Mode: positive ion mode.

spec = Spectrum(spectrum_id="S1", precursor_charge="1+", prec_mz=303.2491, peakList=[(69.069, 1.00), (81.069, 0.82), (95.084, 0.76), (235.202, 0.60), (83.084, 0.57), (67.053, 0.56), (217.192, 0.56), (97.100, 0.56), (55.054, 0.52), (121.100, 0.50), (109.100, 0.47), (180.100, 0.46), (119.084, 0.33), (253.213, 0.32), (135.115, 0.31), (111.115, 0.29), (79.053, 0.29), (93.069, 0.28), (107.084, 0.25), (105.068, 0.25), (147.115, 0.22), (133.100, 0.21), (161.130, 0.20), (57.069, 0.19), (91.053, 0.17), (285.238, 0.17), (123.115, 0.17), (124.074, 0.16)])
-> Mass differences fit H2O to 285.238. Low-mass fragments fit 57.069 C4H9+, 55.054 C4H7+. Eluted at 6.3 min.

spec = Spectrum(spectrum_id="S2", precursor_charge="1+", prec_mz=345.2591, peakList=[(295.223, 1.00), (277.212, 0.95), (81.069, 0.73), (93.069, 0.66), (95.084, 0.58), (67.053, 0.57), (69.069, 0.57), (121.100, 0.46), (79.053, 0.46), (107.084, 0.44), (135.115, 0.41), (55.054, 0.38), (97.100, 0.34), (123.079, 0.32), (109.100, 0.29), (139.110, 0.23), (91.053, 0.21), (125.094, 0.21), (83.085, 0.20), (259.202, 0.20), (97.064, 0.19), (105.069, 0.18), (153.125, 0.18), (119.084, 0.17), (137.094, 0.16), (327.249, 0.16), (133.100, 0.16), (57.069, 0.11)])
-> Low-mass fragments fit 57.069 C4H9+, 55.054 C4H7+. Eluted at 6.3 min.

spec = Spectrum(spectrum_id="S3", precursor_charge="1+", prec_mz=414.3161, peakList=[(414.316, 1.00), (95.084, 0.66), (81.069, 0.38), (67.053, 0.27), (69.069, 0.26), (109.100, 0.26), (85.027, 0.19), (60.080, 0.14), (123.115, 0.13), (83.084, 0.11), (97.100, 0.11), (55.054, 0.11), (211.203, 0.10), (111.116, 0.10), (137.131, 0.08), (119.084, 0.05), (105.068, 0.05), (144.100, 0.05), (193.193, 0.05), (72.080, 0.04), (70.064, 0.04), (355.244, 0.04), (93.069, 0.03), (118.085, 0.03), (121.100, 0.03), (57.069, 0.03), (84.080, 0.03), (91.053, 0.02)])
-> Low-mass fragments fit 60.080 C3H10N+, 55.054 C4H7+. Eluted at 6.3 min.

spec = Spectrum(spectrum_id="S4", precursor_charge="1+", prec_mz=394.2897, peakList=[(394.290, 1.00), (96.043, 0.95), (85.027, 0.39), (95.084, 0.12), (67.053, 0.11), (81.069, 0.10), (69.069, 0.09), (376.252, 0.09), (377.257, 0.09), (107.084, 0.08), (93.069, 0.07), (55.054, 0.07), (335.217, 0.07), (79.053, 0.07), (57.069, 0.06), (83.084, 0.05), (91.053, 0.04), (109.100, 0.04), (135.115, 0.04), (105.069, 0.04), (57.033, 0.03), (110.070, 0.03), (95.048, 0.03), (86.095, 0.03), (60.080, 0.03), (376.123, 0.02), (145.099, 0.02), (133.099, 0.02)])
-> Low-mass fragments fit 57.069 C4H9+, 55.054 C4H7+. Eluted at 6.3 min.

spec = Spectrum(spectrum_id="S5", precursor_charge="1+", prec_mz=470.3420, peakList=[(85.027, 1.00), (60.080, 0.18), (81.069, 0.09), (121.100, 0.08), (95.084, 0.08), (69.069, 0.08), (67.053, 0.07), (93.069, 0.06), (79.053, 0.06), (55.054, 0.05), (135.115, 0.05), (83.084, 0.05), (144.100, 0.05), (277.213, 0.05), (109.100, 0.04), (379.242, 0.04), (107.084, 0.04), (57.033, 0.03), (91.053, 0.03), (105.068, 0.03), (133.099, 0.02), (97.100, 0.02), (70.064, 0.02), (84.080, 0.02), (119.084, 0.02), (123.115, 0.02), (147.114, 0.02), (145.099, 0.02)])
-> Low-mass fragments fit 60.080 C3H10N+, 55.054 C4H7+. Eluted at 6.4 min.

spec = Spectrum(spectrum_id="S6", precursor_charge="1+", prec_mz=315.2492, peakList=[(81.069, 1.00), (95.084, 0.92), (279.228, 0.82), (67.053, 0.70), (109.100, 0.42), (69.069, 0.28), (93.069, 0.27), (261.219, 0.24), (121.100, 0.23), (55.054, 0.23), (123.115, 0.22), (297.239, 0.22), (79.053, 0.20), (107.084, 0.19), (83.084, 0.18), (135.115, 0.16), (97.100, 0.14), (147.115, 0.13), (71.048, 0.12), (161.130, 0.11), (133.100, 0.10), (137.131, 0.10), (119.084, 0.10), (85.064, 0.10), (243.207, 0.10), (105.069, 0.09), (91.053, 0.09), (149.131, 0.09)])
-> Mass differences fit H2O to 297.239, 2 H2O to 279.228. Low-mass fragments fit 55.054 C4H7+. Eluted at 6.4 min.

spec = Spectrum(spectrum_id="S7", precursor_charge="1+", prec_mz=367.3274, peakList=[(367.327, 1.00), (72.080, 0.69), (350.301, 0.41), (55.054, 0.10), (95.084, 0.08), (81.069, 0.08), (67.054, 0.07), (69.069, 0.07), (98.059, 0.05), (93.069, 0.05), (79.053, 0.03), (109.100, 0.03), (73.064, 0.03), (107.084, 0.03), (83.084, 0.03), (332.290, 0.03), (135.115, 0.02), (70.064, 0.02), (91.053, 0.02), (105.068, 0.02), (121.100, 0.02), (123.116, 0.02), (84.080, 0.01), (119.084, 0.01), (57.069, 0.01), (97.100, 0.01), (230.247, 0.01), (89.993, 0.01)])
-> Mass differences fit NH3 to 350.301. Low-mass fragments fit 67.054 C5H7+, 55.054 C4H7+. Eluted at 6.4 min.

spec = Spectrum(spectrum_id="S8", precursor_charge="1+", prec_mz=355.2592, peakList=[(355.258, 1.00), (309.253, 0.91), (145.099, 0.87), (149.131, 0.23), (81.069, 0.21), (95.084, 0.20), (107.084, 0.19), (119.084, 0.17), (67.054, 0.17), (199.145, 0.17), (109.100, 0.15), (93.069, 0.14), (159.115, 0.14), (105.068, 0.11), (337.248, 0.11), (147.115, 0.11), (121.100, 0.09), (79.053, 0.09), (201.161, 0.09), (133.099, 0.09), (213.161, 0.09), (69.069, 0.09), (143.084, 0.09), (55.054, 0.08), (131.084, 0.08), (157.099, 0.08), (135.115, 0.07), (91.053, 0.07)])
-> Mass differences fit H2O to 337.248, CH2O2 to 309.253. Low-mass fragments fit 67.054 C5H7+, 55.054 C4H7+. Eluted at 6.4 min.

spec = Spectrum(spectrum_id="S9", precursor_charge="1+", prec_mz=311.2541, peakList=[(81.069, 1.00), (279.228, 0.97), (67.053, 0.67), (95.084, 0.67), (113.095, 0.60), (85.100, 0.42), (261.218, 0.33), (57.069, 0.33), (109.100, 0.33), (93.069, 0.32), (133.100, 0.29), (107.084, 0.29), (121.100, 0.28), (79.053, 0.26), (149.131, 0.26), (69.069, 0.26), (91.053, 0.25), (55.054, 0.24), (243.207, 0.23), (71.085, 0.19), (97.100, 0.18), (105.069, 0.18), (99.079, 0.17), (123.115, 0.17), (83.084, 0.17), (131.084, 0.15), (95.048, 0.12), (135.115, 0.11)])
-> Mass differences fit CH4O to 279.228. Low-mass fragments fit 57.069 C4H9+, 55.054 C4H7+. Eluted at 6.4 min.

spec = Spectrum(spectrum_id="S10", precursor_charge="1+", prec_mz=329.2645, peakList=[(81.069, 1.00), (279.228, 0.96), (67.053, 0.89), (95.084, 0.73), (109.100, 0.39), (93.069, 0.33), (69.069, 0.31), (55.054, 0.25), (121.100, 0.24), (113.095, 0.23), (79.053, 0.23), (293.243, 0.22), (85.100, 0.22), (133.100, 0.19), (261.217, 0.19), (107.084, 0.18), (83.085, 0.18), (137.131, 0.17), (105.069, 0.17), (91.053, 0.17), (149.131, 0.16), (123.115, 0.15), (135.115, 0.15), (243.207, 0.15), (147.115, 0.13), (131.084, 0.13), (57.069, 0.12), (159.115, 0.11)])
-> Mass differences fit 2 H2O to 293.243. Low-mass fragments fit 57.069 C4H9+, 55.054 C4H7+. Eluted at 6.4 min.

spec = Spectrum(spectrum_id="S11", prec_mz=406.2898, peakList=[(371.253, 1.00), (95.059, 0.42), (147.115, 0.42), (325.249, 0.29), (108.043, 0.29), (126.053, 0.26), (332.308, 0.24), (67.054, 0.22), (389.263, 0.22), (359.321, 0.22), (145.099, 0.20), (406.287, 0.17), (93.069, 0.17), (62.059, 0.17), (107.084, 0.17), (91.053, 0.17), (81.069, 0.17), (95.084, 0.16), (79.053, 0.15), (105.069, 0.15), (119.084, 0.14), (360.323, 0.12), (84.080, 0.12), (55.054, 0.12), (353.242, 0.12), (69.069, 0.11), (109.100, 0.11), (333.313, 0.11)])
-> Mass differences fit NH3 to 389.263, H2O + NH3 to 371.253. Low-mass fragments fit 67.054 C5H7+, 62.059 C2H8NO+, 55.054 C4H7+. Eluted at 6.4 min.

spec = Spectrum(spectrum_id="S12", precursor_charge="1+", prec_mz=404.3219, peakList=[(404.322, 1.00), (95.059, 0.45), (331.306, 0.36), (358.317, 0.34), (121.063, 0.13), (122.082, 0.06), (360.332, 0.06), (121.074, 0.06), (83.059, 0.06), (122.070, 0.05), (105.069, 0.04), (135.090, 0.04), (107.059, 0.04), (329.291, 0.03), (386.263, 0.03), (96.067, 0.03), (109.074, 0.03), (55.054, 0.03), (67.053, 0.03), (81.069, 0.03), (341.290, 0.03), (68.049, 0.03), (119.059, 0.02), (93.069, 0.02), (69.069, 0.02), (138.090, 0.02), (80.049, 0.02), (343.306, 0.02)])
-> Mass differences fit CO2 to 360.332, CH2O2 to 358.317. Low-mass fragments fit 68.049 C4H6N+, 55.054 C4H7+. Eluted at 6.4 min.

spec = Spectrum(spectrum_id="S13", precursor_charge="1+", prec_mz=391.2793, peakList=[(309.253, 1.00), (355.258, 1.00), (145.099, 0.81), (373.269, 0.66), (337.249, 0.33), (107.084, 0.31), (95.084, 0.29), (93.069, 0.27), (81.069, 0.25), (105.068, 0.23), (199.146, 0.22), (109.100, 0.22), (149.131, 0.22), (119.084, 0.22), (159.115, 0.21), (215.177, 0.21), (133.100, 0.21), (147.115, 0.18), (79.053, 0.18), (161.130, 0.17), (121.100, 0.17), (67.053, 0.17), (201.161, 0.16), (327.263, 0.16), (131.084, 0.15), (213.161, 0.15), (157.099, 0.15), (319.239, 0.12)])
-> Mass differences fit H2O to 373.269, 2 H2O to 355.258, CH2O2 + H2O to 327.263. Eluted at 6.5 min.

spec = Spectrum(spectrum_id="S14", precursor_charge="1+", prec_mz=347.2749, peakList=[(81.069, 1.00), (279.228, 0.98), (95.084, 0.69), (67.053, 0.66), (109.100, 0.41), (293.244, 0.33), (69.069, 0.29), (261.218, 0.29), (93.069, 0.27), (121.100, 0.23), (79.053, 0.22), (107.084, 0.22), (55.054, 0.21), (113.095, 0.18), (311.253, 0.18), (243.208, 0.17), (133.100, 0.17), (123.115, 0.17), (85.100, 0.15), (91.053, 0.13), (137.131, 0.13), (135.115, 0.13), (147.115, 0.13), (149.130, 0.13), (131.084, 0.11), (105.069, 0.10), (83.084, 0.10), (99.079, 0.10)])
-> Mass differences fit 2 H2O to 311.253, 3 H2O to 293.244. Low-mass fragments fit 55.054 C4H7+. Eluted at 6.5 min.

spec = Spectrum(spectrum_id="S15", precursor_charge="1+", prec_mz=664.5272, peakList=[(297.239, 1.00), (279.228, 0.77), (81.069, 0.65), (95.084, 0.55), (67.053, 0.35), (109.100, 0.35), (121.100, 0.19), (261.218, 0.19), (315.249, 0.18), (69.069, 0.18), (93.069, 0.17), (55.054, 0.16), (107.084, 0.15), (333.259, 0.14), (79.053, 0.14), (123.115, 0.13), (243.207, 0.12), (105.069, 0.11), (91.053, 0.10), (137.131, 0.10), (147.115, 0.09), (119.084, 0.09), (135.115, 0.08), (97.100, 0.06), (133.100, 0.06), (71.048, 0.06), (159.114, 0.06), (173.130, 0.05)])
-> Low-mass fragments fit 69.069 C5H9+, 55.054 C4H7+. Eluted at 6.5 min.

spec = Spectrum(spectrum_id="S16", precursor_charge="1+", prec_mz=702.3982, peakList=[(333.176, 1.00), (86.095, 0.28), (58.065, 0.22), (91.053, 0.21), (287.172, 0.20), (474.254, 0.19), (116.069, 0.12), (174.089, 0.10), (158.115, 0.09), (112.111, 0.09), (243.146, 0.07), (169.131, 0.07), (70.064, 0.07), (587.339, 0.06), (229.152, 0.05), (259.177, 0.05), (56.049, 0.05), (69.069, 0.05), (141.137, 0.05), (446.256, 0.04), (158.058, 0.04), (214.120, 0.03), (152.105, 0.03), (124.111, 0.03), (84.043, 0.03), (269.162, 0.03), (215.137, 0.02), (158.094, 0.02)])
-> Low-mass fragments fit 58.065 C3H8N+, 56.049 C3H6N+. Eluted at 6.5 min.

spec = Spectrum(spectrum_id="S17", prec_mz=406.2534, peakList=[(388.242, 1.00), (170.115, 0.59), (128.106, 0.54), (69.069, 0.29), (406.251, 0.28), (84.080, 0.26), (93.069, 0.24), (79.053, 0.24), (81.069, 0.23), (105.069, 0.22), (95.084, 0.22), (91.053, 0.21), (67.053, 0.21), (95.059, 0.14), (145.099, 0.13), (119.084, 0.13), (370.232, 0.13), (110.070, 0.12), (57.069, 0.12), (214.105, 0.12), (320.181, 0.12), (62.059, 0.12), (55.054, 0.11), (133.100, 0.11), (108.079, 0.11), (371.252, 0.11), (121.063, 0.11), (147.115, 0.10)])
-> Mass differences fit H2O to 388.242, 2 H2O to 370.232. Low-mass fragments fit 62.059 C2H8NO+, 57.069 C4H9+, 55.054 C4H7+. Eluted at 6.5 min.

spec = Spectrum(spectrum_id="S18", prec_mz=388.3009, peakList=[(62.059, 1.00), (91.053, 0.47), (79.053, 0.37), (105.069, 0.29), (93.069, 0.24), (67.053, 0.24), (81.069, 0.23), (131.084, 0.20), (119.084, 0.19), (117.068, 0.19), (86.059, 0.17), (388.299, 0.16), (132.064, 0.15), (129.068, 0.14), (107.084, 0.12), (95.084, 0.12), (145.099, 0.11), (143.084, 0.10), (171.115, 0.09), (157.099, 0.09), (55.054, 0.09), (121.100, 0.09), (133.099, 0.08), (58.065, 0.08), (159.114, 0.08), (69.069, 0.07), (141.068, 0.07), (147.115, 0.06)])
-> Low-mass fragments fit 62.059 C2H8NO+, 58.065 C3H8N+, 55.054 C4H7+. Eluted at 6.6 min.

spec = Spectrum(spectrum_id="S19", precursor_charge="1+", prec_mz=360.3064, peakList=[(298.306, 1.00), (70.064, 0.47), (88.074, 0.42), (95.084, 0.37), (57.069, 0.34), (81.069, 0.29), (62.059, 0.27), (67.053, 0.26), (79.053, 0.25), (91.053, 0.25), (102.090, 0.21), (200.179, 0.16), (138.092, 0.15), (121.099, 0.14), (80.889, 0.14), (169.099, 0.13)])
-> Low-mass fragments fit 62.059 C2H8NO+, 57.069 C4H9+. Eluted at 6.6 min.

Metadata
Organism: Mus musculus
Instrument: Q Exactive
Study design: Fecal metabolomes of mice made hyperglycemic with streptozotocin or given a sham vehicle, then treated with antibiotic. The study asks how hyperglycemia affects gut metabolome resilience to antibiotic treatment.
Material: feces
Method: Q Exactive
Strain: C57BL/6J
Title: Hyperglycemic Gut Antibiotic Resilience
Tags: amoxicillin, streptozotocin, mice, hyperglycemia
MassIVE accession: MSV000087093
